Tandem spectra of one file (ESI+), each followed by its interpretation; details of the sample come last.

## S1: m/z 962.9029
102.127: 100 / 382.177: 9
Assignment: Tentative composition C61H118NO6+. What was isolated is the M+2 isotope of that ion. RT 1276 s. Energy setting: 30.

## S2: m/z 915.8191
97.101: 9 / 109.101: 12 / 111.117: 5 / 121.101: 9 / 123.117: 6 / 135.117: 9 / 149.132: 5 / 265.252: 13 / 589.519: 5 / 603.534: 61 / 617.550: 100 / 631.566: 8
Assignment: Tentative composition C58H108NO6+. RT 1276 s. Energy setting: 30.

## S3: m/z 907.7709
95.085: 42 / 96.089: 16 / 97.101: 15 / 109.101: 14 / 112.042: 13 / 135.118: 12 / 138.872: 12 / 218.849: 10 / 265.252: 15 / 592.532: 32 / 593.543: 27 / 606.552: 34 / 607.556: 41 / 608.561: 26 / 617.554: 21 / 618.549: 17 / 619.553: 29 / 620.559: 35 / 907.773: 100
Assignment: The ion is C57H104NaO6+. This scan alone may not settle the call. The spectrum may be mixed. RT 1277 s. Energy setting: 30.

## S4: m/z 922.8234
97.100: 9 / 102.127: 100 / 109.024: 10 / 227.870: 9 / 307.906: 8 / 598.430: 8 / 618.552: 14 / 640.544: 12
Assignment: Tentative composition C60H108NO5+. Another ion of the same compound would help confirm this. RT 1276 s. Energy setting: 30.
Assigned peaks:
  m/z 97.100 C7H13+
  m/z 102.127 C6H16N+

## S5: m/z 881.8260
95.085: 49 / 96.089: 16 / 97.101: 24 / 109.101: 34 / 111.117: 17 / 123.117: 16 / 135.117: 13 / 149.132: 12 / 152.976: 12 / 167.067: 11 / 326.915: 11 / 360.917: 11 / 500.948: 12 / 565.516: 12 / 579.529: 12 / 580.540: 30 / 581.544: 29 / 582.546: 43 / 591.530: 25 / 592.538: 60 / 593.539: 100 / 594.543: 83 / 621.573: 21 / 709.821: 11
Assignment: The ion is C54H109N2O6+. Another ion of the same compound would help confirm this. RT 1277 s. Energy setting: 30.
Assigned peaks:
  m/z 95.085 C7H11+
  m/z 97.101 C7H13+
  m/z 109.101 C8H13+
  m/z 111.117 C8H15+
  m/z 123.117 C9H15+
  m/z 135.117 C10H15+
  m/z 149.132 C11H17+
  m/z 582.546 C36H72NO4+
  m/z 591.530 C33H71N2O6+
  m/z 594.543 C37H72NO4+

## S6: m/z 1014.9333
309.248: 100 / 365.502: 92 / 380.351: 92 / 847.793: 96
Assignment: Tentative composition C65H122NO6+. What was isolated is the M+2 isotope of that ion. RT 1277 s. Energy setting: 30.

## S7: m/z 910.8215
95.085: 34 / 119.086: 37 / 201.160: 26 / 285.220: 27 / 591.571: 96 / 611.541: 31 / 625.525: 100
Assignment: Tentative composition C59H108NO5+. Another ion of the same compound would help confirm this. RT 1276 s. Energy setting: 30.
Assigned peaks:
  m/z 95.085 C7H11+
  m/z 119.086 C9H11+
  m/z 285.220 C20H29O+
  m/z 591.571 C39H75O3+

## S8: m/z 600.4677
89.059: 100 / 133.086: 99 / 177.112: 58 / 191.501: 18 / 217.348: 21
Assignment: Likely Polidocanol, CCCCCCCCCCCCOCCOCCOCCOCCOCCOCCOCCOCCOCCO or a close isomer (C30H62O10, [M+NH4]+). RT 1277 s. Energy setting: 30.
Structure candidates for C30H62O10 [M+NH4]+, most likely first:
  Polidocanol, CCCCCCCCCCCCOCCOCCOCCOCCOCCOCCOCCOCCOCCO: 0.82
  not listed: 0.18
Assigned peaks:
  m/z 89.059 C4H9O2+
  m/z 133.086 C6H13O3+
  m/z 177.112 C8H17O4+

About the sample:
MS platform: Thermo Orbitrap ID-X Tribrid
Run type: pooled QC
Method: positive mode lipidomics, C18
Sample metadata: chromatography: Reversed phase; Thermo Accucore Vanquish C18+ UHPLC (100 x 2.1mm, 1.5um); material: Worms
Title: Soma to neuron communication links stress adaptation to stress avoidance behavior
